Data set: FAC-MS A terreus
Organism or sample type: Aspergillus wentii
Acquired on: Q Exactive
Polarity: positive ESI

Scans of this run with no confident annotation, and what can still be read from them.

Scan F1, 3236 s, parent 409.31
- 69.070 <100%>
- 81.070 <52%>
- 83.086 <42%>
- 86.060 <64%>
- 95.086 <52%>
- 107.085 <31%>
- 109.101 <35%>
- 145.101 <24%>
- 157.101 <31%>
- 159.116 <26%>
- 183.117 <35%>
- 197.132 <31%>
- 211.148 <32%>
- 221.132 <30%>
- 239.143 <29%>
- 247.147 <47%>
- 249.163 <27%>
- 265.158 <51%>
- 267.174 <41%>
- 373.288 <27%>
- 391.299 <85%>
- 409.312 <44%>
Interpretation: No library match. No confident formula. Fragments with one fitting formula: 159.116 C12H15+, 157.101 C12H13+, 145.101 C11H13+, 109.101 C8H13+, 107.085 C8H11+, 95.086 C7H11+.

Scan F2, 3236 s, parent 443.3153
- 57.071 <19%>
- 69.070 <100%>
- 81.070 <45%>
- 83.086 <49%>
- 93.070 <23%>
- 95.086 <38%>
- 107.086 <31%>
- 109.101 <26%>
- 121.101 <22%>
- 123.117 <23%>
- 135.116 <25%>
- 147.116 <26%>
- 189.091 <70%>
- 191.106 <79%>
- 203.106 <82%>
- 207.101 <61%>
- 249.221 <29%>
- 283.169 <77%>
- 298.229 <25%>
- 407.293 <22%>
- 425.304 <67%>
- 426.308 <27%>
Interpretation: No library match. No confident formula. Fragments with one fitting formula: 147.116 C11H15+, 135.116 C10H15+, 123.117 C9H15+, 109.101 C8H13+, 107.086 C8H11+, 95.086 C7H11+, 93.070 C7H9+.

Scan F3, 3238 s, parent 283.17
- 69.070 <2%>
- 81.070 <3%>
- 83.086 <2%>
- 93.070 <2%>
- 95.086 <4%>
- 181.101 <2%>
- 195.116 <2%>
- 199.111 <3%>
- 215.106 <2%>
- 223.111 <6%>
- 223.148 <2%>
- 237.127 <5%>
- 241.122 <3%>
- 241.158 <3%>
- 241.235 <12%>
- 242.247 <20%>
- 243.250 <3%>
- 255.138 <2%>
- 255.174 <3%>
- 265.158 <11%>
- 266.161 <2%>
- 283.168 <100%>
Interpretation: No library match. No confident formula. Fragments with one fitting formula: 93.070 C7H9+.

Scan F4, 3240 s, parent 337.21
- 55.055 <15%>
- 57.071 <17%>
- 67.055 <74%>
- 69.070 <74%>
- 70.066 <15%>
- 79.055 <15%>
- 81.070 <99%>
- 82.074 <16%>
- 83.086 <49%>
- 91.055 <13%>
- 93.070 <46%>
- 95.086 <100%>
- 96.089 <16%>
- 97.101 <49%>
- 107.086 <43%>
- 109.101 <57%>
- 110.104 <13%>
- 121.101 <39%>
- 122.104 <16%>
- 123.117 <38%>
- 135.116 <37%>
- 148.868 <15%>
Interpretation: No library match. No confident formula. Fragments with one fitting formula: 135.116 C10H15+, 123.117 C9H15+, 109.101 C8H13+, 107.086 C8H11+, 97.101 C7H13+, 95.086 C7H11+, 93.070 C7H9+, 91.055 C7H7+, 83.086 C6H11+, 81.070 C6H9+.

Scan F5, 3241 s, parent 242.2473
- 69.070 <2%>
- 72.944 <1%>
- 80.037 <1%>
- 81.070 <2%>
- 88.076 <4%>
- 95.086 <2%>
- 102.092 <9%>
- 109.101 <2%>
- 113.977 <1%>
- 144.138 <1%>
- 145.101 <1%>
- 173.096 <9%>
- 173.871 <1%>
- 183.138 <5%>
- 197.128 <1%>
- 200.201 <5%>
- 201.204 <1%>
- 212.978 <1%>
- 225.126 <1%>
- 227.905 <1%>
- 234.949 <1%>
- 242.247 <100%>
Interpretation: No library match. No confident formula. Fragments with one fitting formula: 144.138 C8H18NO+, 102.092 C5H12NO+.

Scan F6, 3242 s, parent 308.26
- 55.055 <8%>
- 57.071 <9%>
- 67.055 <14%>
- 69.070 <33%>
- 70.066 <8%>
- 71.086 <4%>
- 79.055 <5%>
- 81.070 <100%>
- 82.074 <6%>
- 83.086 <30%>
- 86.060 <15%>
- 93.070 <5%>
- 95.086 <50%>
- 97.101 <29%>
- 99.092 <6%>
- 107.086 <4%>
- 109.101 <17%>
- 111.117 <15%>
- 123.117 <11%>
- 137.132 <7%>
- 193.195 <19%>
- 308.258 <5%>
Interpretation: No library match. No confident formula. Fragments with one fitting formula: 137.132 C10H17+, 123.117 C9H15+, 111.117 C8H15+, 109.101 C8H13+, 99.092 C5H11N2+, 97.101 C7H13+, 95.086 C7H11+.

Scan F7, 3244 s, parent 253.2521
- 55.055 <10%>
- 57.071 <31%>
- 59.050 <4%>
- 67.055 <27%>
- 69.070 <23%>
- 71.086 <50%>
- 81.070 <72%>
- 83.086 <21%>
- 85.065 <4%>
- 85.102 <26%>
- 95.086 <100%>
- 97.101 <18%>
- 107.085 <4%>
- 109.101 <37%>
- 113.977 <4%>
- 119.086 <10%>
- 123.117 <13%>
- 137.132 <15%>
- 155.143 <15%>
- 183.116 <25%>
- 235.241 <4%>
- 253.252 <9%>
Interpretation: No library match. No confident formula. Fragments with one fitting formula: 155.143 C10H19O+, 137.132 C10H17+, 123.117 C9H15+, 109.101 C8H13+, 97.101 C7H13+, 95.086 C7H11+.

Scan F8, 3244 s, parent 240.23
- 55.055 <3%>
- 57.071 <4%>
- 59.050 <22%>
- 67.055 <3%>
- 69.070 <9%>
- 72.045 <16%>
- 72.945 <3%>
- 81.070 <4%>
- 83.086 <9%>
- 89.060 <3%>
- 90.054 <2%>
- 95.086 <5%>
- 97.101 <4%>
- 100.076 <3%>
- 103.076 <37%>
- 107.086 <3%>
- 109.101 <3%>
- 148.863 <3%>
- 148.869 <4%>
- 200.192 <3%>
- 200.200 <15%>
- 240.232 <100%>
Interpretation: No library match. No confident formula.

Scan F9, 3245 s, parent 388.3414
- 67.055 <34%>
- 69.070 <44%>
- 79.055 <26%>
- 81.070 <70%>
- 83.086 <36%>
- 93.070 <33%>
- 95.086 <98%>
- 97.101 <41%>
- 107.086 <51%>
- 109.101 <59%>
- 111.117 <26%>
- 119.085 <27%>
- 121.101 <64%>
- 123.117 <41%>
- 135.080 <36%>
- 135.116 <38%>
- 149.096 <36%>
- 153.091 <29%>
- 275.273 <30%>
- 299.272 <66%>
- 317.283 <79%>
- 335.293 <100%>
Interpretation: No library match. No confident formula. Fragments with one fitting formula: 149.096 C10H13O+, 135.116 C10H15+, 135.080 C9H11O+, 123.117 C9H15+, 119.085 C9H11+, 111.117 C8H15+, 109.101 C8H13+, 107.086 C8H11+, 97.101 C7H13+, 95.086 C7H11+, 93.070 C7H9+.

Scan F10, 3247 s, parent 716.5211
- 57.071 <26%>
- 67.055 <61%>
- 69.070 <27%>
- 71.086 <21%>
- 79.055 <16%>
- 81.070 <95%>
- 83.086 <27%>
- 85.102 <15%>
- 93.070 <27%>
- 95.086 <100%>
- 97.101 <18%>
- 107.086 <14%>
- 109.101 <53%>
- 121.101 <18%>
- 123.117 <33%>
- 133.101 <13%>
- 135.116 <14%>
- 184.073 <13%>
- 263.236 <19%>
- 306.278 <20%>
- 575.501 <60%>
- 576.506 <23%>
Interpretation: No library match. No confident formula. Fragments with one fitting formula: 135.116 C10H15+, 133.101 C10H13+, 123.117 C9H15+, 109.101 C8H13+, 107.086 C8H11+, 97.101 C7H13+, 95.086 C7H11+, 93.070 C7H9+.

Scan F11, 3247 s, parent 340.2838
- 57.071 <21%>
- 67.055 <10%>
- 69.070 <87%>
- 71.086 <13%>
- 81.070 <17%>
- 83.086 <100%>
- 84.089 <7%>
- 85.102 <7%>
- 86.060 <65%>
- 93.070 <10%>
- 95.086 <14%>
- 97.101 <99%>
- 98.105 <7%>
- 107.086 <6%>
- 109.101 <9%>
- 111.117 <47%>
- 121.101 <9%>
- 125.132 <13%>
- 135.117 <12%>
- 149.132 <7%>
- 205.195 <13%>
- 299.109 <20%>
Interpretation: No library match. No confident formula. Fragments with one fitting formula: 149.132 C11H17+, 135.117 C10H15+, 125.132 C9H17+, 111.117 C8H15+, 109.101 C8H13+, 107.086 C8H11+, 97.101 C7H13+, 95.086 C7H11+, 93.070 C7H9+.

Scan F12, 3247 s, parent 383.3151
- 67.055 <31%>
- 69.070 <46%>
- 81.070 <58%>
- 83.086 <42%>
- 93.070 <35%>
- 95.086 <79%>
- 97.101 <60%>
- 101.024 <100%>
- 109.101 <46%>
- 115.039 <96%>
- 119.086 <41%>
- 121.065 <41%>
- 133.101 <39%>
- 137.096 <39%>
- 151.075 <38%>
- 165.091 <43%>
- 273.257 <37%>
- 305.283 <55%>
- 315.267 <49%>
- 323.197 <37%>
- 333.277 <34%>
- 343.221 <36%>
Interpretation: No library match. No confident formula. Fragments with one fitting formula: 137.096 C9H13O+, 133.101 C10H13+, 121.065 C8H9O+, 119.086 C9H11+, 115.039 C5H7O3+, 109.101 C8H13+, 101.024 C4H5O3+, 97.101 C7H13+, 95.086 C7H11+, 93.070 C7H9+.

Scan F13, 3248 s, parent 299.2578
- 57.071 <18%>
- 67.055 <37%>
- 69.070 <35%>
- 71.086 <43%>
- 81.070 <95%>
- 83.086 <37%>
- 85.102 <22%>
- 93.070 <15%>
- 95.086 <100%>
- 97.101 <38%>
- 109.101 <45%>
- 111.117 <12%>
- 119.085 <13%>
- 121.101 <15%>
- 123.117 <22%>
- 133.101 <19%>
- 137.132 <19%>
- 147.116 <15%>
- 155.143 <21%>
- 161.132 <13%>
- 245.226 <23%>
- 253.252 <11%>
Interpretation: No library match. No confident formula. Fragments with one fitting formula: 155.143 C10H19O+, 137.132 C10H17+, 123.117 C9H15+, 111.117 C8H15+, 109.101 C8H13+, 97.101 C7H13+, 95.086 C7H11+, 93.070 C7H9+, 85.102 C6H13+.

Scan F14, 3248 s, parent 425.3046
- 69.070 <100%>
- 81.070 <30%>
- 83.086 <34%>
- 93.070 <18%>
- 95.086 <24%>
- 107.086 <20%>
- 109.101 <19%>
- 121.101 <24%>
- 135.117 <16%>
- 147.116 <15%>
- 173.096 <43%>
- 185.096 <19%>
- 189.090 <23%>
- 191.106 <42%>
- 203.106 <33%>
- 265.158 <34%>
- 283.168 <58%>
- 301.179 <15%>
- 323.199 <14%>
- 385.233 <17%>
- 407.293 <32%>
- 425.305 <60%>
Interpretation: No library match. No confident formula. Fragments with one fitting formula: 147.116 C11H15+, 135.117 C10H15+, 109.101 C8H13+, 107.086 C8H11+, 95.086 C7H11+, 93.070 C7H9+.

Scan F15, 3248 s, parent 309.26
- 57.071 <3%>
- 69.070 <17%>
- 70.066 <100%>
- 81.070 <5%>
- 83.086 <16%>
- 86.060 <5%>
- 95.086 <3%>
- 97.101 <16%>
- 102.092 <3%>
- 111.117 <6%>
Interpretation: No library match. No confident formula. Fragments with one fitting formula: 111.117 C8H15+, 97.101 C7H13+.

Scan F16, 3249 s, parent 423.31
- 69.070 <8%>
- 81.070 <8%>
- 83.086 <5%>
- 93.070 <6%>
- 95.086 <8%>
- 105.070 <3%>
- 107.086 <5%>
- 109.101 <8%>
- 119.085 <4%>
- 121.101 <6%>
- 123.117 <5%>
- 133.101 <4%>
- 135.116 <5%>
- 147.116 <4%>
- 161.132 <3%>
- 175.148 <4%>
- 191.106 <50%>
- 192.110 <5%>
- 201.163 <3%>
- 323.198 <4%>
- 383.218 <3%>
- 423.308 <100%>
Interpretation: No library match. No confident formula. Fragments with one fitting formula: 161.132 C12H17+, 147.116 C11H15+, 135.116 C10H15+, 133.101 C10H13+, 123.117 C9H15+, 119.085 C9H11+, 109.101 C8H13+, 107.086 C8H11+, 105.070 C8H9+, 95.086 C7H11+, 93.070 C7H9+.

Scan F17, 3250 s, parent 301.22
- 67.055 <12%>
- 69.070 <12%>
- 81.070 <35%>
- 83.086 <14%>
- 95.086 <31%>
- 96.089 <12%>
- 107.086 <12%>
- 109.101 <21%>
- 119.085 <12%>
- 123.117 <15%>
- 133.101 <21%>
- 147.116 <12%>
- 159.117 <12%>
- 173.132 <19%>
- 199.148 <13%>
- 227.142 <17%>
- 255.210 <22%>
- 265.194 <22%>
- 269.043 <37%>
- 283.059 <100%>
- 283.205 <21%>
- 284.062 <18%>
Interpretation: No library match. No confident formula. Fragments with one fitting formula: 123.117 C9H15+, 109.101 C8H13+, 95.086 C7H11+.

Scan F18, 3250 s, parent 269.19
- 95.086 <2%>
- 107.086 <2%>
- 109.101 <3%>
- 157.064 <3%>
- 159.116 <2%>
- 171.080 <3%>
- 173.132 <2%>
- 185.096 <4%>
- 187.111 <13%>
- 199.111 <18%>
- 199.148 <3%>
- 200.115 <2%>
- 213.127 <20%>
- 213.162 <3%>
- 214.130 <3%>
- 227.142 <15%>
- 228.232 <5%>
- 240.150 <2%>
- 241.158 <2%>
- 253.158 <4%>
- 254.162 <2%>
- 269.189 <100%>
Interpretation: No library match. No confident formula. Fragments with one fitting formula: 173.132 C13H17+, 159.116 C12H15+, 109.101 C8H13+, 107.086 C8H11+, 95.086 C7H11+.

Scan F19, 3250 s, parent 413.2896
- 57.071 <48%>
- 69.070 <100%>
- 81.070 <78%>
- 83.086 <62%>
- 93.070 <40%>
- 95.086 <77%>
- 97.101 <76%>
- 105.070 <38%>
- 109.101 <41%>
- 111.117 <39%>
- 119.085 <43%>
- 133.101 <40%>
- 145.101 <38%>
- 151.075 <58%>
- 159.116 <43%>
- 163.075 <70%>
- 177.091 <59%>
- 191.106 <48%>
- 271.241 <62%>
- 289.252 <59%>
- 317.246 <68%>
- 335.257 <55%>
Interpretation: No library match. No confident formula. Fragments with one fitting formula: 159.116 C12H15+, 151.075 C9H11O2+, 145.101 C11H13+, 133.101 C10H13+, 119.085 C9H11+, 111.117 C8H15+, 109.101 C8H13+, 105.070 C8H9+, 97.101 C7H13+, 95.086 C7H11+, 93.070 C7H9+.

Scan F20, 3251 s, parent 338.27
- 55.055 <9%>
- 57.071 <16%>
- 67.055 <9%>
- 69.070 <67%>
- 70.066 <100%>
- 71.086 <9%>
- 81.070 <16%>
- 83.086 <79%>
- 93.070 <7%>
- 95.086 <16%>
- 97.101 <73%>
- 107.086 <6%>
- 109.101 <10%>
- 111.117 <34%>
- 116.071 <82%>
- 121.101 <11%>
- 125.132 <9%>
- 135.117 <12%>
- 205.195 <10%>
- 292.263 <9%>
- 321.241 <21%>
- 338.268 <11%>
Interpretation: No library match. No confident formula. Fragments with one fitting formula: 135.117 C10H15+, 125.132 C9H17+, 116.071 C5H10NO2+, 111.117 C8H15+, 109.101 C8H13+, 107.086 C8H11+, 97.101 C7H13+, 95.086 C7H11+.

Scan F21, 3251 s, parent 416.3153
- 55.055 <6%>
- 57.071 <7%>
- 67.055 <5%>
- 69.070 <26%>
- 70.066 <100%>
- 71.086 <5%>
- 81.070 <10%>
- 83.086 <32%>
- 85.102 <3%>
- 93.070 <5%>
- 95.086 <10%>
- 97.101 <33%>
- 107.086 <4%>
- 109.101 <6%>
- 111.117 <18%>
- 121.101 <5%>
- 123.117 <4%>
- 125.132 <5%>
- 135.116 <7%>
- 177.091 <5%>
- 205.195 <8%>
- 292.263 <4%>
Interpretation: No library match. No confident formula. Fragments with one fitting formula: 135.116 C10H15+, 111.117 C8H15+, 109.101 C8H13+, 97.101 C7H13+, 95.086 C7H11+, 93.070 C7H9+.

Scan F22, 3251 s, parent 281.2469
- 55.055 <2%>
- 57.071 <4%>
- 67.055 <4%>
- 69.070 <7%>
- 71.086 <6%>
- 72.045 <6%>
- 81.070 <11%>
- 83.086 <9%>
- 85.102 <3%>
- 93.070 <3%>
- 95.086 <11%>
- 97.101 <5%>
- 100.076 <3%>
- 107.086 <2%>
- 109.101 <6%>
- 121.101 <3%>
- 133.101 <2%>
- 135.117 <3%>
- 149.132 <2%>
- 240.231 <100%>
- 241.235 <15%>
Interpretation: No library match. No confident formula. Fragments with one fitting formula: 109.101 C8H13+, 97.101 C7H13+, 95.086 C7H11+.
